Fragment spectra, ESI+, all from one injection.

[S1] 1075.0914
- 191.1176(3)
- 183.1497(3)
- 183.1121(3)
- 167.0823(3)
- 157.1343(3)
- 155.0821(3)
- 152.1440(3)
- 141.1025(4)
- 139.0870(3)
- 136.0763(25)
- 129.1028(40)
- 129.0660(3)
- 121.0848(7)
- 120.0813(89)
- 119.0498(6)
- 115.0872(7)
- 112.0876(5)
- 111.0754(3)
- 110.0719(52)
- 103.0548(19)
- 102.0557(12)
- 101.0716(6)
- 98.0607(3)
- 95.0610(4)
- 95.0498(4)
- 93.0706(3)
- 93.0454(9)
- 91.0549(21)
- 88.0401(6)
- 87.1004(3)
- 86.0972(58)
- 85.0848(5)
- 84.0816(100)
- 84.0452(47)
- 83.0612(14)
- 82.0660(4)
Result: Fragments with one fitting formula: 120.0813 C8H10N+, 115.0872 C5H11N2O+, 110.0719 C5H8N3+, 103.0548 C8H7+, 102.0557 C4H8NO2+, 101.0716 C4H9N2O+, 93.0454 C5H5N2+, 91.0549 C7H7+, 88.0401 C3H6NO2+, 86.0972 C5H12N+, 84.0816 C5H10N+, 84.0452 C4H6NO+, 83.0612 C4H7N2+. No formula scored well. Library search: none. tR 148 s.

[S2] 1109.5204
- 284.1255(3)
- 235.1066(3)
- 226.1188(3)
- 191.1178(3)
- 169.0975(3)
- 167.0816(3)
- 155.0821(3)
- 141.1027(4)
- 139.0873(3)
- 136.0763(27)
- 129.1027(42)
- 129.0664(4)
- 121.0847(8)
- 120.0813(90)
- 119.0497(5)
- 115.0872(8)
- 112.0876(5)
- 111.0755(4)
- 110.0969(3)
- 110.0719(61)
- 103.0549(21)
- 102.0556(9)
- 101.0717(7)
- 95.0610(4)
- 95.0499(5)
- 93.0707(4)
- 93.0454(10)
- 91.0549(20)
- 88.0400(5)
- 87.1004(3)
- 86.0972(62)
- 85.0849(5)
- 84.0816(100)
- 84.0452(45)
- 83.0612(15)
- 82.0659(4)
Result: Fragments with one fitting formula: 120.0813 C8H10N+, 115.0872 C5H11N2O+, 110.0719 C5H8N3+, 103.0549 C8H7+, 102.0556 C4H8NO2+, 101.0717 C4H9N2O+, 93.0454 C5H5N2+, 91.0549 C7H7+, 88.0400 C3H6NO2+, 86.0972 C5H12N+, 84.0816 C5H10N+, 84.0452 C4H6NO+, 83.0612 C4H7N2+. No formula scored well. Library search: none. tR 148 s.

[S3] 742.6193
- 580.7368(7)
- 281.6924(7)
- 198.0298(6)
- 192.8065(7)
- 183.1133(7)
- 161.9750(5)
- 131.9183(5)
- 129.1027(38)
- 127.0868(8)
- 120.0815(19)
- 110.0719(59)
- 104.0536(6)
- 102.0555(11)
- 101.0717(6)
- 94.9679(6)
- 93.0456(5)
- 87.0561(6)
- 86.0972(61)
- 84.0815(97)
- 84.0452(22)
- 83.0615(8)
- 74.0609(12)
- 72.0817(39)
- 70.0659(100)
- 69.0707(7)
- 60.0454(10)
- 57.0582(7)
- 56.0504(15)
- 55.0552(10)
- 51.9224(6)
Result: Fragments with one fitting formula: 120.0815 C8H10N+, 110.0719 C5H8N3+, 102.0555 C4H8NO2+, 101.0717 C4H9N2O+, 93.0456 C5H5N2+, 87.0561 C3H7N2O+, 86.0972 C5H12N+, 84.0815 C5H10N+, 84.0452 C4H6NO+, 83.0615 C4H7N2+, 74.0609 C3H8NO+, 72.0817 C4H10N+, 70.0659 C4H8N+, 69.0707 C5H9+, 60.0454 C2H6NO+, 56.0504 C3H6N+, 55.0552 C4H7+. No formula scored well. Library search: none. tR 360 s.

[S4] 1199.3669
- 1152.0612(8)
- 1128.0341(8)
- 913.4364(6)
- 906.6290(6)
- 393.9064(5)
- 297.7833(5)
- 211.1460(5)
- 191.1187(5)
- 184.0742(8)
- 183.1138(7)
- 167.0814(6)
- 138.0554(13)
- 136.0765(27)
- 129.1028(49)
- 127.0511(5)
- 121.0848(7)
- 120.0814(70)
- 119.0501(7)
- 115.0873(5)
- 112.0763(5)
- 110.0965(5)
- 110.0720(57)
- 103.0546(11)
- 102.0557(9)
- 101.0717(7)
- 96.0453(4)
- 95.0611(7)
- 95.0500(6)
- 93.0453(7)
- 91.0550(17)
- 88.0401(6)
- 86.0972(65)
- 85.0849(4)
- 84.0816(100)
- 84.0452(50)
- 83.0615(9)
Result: Fragments with one fitting formula: 136.0765 C8H10NO+, 127.0511 C5H7N2O2+, 120.0814 C8H10N+, 110.0720 C5H8N3+, 103.0546 C8H7+, 102.0557 C4H8NO2+, 101.0717 C4H9N2O+, 95.0611 C5H7N2+, 95.0500 C6H7O+, 93.0453 C5H5N2+, 91.0550 C7H7+, 88.0401 C3H6NO2+, 86.0972 C5H12N+, 84.0816 C5H10N+, 84.0452 C4H6NO+, 83.0615 C4H7N2+. No formula scored well. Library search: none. tR 167 s.

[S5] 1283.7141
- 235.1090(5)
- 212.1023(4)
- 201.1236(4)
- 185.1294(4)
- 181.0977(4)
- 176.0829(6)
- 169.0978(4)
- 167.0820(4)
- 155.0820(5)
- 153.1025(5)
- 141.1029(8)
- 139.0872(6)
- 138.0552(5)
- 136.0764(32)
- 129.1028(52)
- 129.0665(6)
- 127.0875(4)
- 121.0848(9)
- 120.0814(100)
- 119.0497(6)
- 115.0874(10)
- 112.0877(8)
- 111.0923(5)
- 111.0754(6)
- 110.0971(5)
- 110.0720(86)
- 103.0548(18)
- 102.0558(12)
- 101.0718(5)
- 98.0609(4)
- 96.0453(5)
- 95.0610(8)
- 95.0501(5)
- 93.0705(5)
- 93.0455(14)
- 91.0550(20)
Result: Fragments with one fitting formula: 136.0764 C8H10NO+, 129.0665 C5H9N2O2+, 120.0814 C8H10N+, 115.0874 C5H11N2O+, 112.0877 C5H10N3+, 110.0720 C5H8N3+, 103.0548 C8H7+, 102.0558 C4H8NO2+, 101.0718 C4H9N2O+, 95.0610 C5H7N2+, 95.0501 C6H7O+, 93.0705 C7H9+, 93.0455 C5H5N2+, 91.0550 C7H7+. No formula scored well. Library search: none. tR 357 s.

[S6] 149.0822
- 149.0824(100) "C7H9N4+ (precursor)"
- 140.0825(6)
- 122.0718(31) "C6H8N3+"
- 121.0292(2)
- 109.0767(3)
- 109.0638(2)
- 108.0690(35) "C6H8N2+•"
- 108.0573(12) "C5H6N3+"
- 107.0611(13) "C6H7N2+"
- 106.0406(6) "C5H4N3+"
- 95.0610(3)
- 93.0706(2)
- 93.0336(2)
- 81.0453(10) "C4H5N2+"
- 80.0501(2)
- 79.0297(2)
- 68.0502(8) "C4H6N+"
- 67.0299(93) "C3H3N2+"
- 66.0345(2)
- 65.0392(2)
- 59.9163(2)
Result: Likely formula C7H8N4 ([M+H]+, ion C7H9N4+). (p = 0.88). tR 318 s.
Chance of each structure for C7H8N4 [M+H]+: (2,6-dimethylpyrimidin-4-yl)cyanamide, Cc1cc(NC#N)nc(C)n1, p=0.15 | 5,7-dimethyl-[1,2,4]triazolo[1,5-a]pyrimidine, Cc1cc(C)n2ncnc2n1, p=0.10 | 5,7-dimethyl-[1,2,4]triazolo[4,3-c]pyrimidine, Cc1cc2nncn2c(C)n1, p=0.05 | 5,7-Dimethyl-[1,2,4]triazolo[4,3-a]pyrimidine, Cc1cc(C)n2cnnc2n1, p=0.03 | other, p=0.67

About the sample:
Species: Mus musculus
MS platform: Q Exactive Plus
Study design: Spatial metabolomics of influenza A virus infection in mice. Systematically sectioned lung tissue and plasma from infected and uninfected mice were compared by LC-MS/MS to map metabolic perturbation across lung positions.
Treatment: influenza A virus infection
Material: lung tissue
Extract: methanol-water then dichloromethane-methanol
Health: influenza
Method: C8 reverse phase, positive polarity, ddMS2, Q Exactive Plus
Latitude and longitude as deposited: 35.19 N, 97.44 W
Study: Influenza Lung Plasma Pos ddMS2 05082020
